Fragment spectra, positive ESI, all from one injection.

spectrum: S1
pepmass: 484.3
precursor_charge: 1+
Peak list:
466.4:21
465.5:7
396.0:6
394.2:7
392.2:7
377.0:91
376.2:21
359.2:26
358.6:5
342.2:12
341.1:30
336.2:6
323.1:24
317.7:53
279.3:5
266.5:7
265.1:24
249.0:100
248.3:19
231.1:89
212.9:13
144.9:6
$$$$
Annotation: Tentative composition C22H38N5O7+. The call may need more than this one scan. It comes off at 2019 s. Energy setting: 35.

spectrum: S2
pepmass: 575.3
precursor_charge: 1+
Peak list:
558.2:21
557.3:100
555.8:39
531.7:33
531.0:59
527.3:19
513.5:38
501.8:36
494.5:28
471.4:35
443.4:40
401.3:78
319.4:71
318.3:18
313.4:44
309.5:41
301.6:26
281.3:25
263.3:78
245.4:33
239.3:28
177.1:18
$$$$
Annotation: Tentative composition C28H47O12+. The call may need more than this one scan. It comes off at 1970 s. Energy setting: 35.

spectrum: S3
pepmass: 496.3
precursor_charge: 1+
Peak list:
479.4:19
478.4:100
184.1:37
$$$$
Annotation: Tentative composition C24H51NO7P+. The call may need more than this one scan. It comes off at 2169 s. Energy setting: 35.

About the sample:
Listed for the study as a whole: Medicago truncatula, blank sample
MS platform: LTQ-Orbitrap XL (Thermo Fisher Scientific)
Sample: cultivar: Jemalong A17; tissue: shoot; treatment: 18O-labeled; organism: Medicago truncatula
Dataset: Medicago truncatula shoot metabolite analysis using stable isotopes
